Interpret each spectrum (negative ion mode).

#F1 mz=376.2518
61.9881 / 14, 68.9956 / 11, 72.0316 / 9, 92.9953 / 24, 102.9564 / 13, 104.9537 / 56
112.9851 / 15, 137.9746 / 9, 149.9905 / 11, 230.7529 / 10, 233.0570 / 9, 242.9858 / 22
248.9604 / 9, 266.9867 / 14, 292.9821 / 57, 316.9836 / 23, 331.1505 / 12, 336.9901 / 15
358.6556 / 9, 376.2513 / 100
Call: Ion formula probably C21H32N3O3-. The selected precursor is its M+2 isotope peak. The spectrum may be mixed. It comes off at 9.5 min. Energy setting: 35.

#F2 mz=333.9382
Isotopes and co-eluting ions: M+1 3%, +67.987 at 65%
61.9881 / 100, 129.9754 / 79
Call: Reads as salt cluster ion (C4NO7F6Na2-). This scan alone may not settle the call. It comes off at 9.2 min. Energy setting: 35.

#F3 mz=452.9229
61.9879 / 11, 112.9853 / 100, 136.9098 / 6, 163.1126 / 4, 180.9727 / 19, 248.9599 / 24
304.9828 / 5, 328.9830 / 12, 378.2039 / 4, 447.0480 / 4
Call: Reads as inorganic or metal-containing ion. The spectrum may be mixed. It comes off at 9.0 min. Energy setting: 35.

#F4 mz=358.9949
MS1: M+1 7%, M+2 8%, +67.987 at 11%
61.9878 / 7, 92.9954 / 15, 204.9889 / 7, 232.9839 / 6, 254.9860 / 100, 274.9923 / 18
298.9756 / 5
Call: Ranked ion formulas (unconfirmed): C15H7ClF3O5-, score 0.15. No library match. It comes off at 9.0 min. Energy setting: 35.

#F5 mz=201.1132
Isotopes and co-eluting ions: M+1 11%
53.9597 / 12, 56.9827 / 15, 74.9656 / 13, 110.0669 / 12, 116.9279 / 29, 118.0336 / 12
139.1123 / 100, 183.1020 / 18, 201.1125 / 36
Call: Ion C10H17O4-, likely [M-H]- of C10H18O4; structure open. This scan alone may not settle the call. It comes off at 8.8 min. Energy setting: 35.
Chance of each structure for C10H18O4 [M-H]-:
  25% Sebacic acid, O=C(O)CCCCCCCCC(=O)O
  5% 4,5-dimethyloctanedioic acid, CC(CCC(=O)O)C(C)CCC(=O)O
  70% other
Peak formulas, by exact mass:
  139.1123: C9H15O- (CH2O3 lost)
  183.1020: C10H15O3- (H2O lost)
  201.1125: C10H17O4- (precursor)

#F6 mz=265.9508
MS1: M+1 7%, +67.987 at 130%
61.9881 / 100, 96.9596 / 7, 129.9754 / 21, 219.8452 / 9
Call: Reads as salt cluster ion (C3H3NO9Na3-). It comes off at 9.1 min. Energy setting: 35.

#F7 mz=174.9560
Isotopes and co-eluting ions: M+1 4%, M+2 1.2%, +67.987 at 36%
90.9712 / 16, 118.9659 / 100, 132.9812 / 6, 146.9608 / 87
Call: Reads as calcium adduct ion (CaC3H3O6-). It comes off at 8.8 min. Energy setting: 35.

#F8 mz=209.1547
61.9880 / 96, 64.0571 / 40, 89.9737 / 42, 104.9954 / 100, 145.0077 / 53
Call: Ion formula probably C13H21O2-. Some main peaks are unassigned, so the spectrum may be mixed. The spectrum may be mixed. It comes off at 9.3 min. Energy setting: 35.

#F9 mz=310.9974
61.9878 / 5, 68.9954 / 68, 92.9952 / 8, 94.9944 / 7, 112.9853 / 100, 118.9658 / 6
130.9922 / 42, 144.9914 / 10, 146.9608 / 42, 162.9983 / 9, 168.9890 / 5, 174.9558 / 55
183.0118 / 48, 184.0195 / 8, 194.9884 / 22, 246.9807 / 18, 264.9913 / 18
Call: No confident formula. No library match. The spectrum may be mixed. It comes off at 8.8 min. Energy setting: 35.

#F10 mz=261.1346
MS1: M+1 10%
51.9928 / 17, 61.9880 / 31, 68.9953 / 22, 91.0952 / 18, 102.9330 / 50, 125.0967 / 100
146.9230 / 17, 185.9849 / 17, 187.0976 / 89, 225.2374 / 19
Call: Composition C12H21O6-; not identified further. Some main peaks are unassigned, so the spectrum may be mixed. It comes off at 8.2 min. Energy setting: 35.

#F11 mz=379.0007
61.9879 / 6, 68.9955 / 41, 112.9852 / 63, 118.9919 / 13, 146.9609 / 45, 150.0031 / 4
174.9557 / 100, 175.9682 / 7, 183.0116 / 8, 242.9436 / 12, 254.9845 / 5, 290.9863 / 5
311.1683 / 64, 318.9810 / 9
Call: Reads as inorganic or metal-containing ion. The spectrum may be mixed. It comes off at 9.4 min. Energy setting: 35.

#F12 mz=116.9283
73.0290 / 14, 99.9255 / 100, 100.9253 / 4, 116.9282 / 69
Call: Reads as inorganic or metal-containing ion. This scan alone may not settle the call. It comes off at 9.3 min. Energy setting: 35.

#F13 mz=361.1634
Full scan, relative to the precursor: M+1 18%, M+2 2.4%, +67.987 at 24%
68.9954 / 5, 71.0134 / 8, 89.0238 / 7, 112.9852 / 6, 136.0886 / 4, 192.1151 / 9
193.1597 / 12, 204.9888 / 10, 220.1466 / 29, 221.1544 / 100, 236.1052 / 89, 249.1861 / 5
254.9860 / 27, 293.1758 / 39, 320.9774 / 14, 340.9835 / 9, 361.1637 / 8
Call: [M-H+HCOONa]- of C17H26O4; best candidate, uncertain: CC(C)(C)C1=CC(O)(CCC(=O)O)C=C(C(C)(C)C)C1=O. This ion alone may not settle the call. It comes off at 9.6 min. Energy setting: 35.
Peak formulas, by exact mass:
  68.9954: CH2NaO2-
  71.0134: C3H3O2-
  89.0238: C3H5O3-
  112.9852: C2H2NaO4-
  193.1597: C13H21O- (C5H5NaO5 lost)
  220.1466: C14H20O2-•
  221.1544: C14H21O2- (C4H5NaO4 lost)
  236.1052: C13H16O4-•
  249.1861: C16H25O2- (C2HNaO4 lost)
  293.1758: C17H25O4- (CHNaO2 lost)
  361.1637: C18H26NaO6- (precursor)

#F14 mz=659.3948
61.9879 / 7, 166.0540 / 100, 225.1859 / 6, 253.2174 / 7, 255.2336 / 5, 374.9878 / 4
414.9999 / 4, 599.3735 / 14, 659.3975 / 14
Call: Ranked ion formulas (unconfirmed): C33H59N2O9S-, score 0.41. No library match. The spectrum may be mixed. It comes off at 9.6 min. Energy setting: 35.

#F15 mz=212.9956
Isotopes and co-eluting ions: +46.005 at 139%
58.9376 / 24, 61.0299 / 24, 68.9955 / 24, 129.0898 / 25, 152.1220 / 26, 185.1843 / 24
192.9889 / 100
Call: Mass differences fit HF to 192.9889. No confident formula. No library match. It comes off at 8.3 min. Energy setting: 35.

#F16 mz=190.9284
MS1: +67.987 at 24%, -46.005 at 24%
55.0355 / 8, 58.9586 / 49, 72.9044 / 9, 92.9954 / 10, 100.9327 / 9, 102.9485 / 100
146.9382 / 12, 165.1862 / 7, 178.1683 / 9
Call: Reads as inorganic or metal-containing ion. It comes off at 8.5 min. Energy setting: 35.

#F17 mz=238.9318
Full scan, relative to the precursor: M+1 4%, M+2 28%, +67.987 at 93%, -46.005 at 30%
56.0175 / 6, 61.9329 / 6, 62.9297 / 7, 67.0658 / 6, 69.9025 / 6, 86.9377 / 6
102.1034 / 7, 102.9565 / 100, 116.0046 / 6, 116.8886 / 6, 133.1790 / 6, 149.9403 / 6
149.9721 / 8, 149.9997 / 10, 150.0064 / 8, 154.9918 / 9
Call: Reads as salt cluster ion (C3H3O6ClNa3-). This scan alone may not settle the call. It comes off at 9.2 min. Energy setting: 35.

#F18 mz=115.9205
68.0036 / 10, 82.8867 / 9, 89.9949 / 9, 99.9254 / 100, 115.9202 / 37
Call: Reads as inorganic or metal-containing ion. It comes off at 9.2 min. Energy setting: 35.

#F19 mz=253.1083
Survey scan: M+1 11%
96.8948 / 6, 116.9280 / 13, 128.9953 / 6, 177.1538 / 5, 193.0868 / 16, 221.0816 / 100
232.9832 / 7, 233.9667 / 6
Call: Mass differences fit CH4O to 221.0816, C2H4O2 to 193.0868. Ranked ion formulas (unconfirmed): C13H17O5-, score 0.74. If right, neutral C13H18O5, [M-H]-. Assuming C13H17O5-: main product ions: 221.0816 C12H13O4-, 193.0868 C11H13O3-. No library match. It comes off at 9.0 min. Energy setting: 35.

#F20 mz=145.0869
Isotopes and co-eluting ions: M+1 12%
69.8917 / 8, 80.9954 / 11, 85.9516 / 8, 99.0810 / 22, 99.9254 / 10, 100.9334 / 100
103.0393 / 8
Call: Ion formula probably C7H13O3-. This scan alone may not settle the call. Some main peaks are unassigned, so the spectrum may be mixed. It comes off at 8.4 min. Energy setting: 35.

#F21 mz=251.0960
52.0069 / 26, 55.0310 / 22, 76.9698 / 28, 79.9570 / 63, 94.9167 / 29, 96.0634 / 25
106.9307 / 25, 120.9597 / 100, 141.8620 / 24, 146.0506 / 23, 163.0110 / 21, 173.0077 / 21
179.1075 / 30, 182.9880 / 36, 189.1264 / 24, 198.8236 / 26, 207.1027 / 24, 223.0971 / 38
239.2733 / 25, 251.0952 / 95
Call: Composition C10H19O5S-; not identified further. This scan alone may not settle the call. Some main peaks are unassigned, so the spectrum may be mixed. The spectrum may be mixed. It comes off at 9.1 min. Energy setting: 35.

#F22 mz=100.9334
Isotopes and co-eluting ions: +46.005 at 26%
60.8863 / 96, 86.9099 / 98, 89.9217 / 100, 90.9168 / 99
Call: Reads as inorganic or metal-containing ion. It comes off at 9.0 min. Energy setting: 35.

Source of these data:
Sample origin: Vibrio cholerae
Instrument: Thermo Fusion Orbitrap
Method: rp neg
Strain: N16961 background
Material: bacterial cells
This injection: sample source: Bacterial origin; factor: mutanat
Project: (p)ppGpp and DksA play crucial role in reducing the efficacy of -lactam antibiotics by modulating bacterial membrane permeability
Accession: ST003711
